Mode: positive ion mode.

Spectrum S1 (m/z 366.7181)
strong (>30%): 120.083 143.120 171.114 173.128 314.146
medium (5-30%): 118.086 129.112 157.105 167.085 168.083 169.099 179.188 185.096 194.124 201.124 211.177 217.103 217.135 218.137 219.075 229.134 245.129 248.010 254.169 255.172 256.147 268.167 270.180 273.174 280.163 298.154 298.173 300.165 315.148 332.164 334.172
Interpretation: Fragments with one fitting formula: 129.112 C5H13N4+, 118.086 C5H12NO2+. No confident formula. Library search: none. Observed at 250 s.

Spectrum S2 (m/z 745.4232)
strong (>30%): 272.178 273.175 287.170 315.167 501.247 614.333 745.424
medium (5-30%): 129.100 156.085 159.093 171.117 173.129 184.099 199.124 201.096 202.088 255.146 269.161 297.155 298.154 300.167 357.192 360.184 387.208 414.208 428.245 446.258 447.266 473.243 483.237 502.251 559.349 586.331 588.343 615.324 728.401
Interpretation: Likely formula C36H56N8O9 ([M+H]+, ion C36H57N8O9+). (p = 0.90). Observed at 257 s.
Peak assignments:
- 159.093 C10H11N2+
- 171.117 C13H15+
- 173.129 C8H17N2O2+
- 199.124 C13H15N2+
- 273.175 C9H21N8O2+
- 298.154 C17H20N3O2+
- 473.243 C18H33N8O7+
- 728.401 C36H54N7O9+ loss of NH3
- 745.424 precursor

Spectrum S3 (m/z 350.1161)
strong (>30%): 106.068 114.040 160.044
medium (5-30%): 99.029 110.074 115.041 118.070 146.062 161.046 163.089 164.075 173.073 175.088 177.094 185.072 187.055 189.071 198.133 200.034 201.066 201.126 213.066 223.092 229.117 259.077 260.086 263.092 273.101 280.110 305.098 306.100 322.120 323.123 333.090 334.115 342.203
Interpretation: The ion is C16H20N3O4S+. Class: Lactams. (p = 1.00). Observed at 264 s.
Peak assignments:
- 106.068 C4H12NS+
- 146.062 C6H12NOS+
- 163.089 C6H15N2OS+ loss of C10H5NO3
- 173.073 C7H13N2OS+ loss of C9H7NO3
- 175.088 C10H11N2O+ loss of C6H9NO3S
- 189.071 C12H13S+ loss of C4H7N3O4
- 200.034 C11H6NO3+ loss of C5H14N2OS
- 201.066 C11H9N2O2+ loss of C5H11NO2S
- 201.126 C14H17O+ loss of C2H3N3O3S
- 213.066 C12H9N2O2+ loss of C4H11NO2S
- 229.117 C10H17N2O4+ loss of C6H3NS
- 260.086 C13H14N3OS+ loss of C3H6O3
- 280.110 C13H18N3O2S+ loss of C3H2O2
- 322.120 C15H20N3O3S+ loss of CO
- 333.090 C16H17N2O4S+ loss of NH3

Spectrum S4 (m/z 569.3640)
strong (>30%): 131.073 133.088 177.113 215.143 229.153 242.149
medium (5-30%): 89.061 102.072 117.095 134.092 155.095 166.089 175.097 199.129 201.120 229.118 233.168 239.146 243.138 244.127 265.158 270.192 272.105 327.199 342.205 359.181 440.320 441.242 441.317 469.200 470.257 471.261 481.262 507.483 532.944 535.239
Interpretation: Tentative composition C27H49N6O7+. This scan alone may not settle the call. (p = 0.80). Observed at 276 s.
Peak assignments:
- 199.129 C7H15N6O+
- 215.143 C15H19O+
- 229.153 C11H21N2O3+
- 239.146 C6H19N6O4+
- 242.149 C11H20N3O3+
- 243.138 C16H19O2+
- 244.127 C10H18N3O4+
- 265.158 C19H21O+
- 270.192 C12H24N5O2+
- 272.105 C19H14NO+
- 359.181 C16H27N2O7+
- 440.320 C22H42N5O4+ loss of C5H7NO3
- 441.242 C19H33N6O6+ loss of C8H16O
- 470.257 C21H36N5O7+ loss of C6H13N
- 481.262 C23H37N4O7+ loss of C4H12N2

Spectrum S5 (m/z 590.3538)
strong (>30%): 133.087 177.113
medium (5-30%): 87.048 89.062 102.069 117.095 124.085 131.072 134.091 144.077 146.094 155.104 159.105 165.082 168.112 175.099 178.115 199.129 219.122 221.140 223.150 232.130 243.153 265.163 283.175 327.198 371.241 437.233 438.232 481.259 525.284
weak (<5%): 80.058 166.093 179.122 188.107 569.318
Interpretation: Tentative composition C29H52NO11+. This spectrum alone may not be enough to confirm it. (p = 0.66). Observed at 291 s.
Peak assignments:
- 177.113 C8H17O4+
- 188.107 C12H14NO+
- 219.122 C10H19O5+
- 265.163 C12H25O6+
- 283.175 C12H27O7+
- 327.198 C14H31O8+
- 371.241 C20H35O6+
- 437.233 C20H37O10+ loss of C9H15NO
- 438.232 C19H36NO10+ loss of C10H16O
- 481.259 C22H41O11+ loss of C7H11N

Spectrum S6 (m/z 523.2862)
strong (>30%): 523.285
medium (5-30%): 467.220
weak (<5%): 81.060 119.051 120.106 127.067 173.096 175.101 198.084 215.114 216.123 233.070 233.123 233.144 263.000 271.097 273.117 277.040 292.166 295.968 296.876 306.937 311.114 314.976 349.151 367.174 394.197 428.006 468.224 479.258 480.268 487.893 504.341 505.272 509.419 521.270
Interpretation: Tentative composition C26H44NaO9+. (p = 0.68). Observed at 304 s.
Peak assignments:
- 173.096 C12H13O+
- 271.097 C16H15O4+
- 273.117 C9H21O9+
- 311.114 C15H19O7+
- 349.151 C15H25O9+ loss of C11H19Na
- 467.220 C22H36NaO9+ loss of C4H8
- 505.272 C26H42NaO8+ loss of H2O
- 523.285 precursor

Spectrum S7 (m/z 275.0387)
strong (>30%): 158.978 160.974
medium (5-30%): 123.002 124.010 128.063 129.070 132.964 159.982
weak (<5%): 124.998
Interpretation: Tentative composition C16H13Cl2+. This ion alone may not settle the call. Much of the strong signal is not assigned to this ion. Observed at 306 s.

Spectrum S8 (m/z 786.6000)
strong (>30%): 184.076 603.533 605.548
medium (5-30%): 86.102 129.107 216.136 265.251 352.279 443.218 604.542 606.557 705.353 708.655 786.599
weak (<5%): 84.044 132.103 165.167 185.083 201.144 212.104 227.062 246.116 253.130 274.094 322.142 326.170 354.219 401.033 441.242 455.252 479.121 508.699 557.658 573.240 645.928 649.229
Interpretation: Probably PC 36:2, C44H85NO8P, as [M]+. This scan alone may not settle the call. (p = 0.82). Observed at 351 s.
Peak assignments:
- 84.044 C4H6NO+
- 212.104 C7H19NO4P+
- 216.136 C14H18NO+
- 265.251 C18H33O+
- 326.170 C13H29NO6P+
- 603.533 C39H71O4+ loss of C5H14NO4P
- 605.548 C39H73O4+ loss of C5H12NO4P
- 786.599 precursor

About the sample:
Sample origin: Homo sapiens
MS platform: maXis
Clinical group: cystic fibrosis
Extract: ethyl acetate and methanol
Material: sputum
Method: Bruker maXis Impact II, C18 reversed-phase LC-MS/MS
Title: Longitudinal CF Sputum Samples
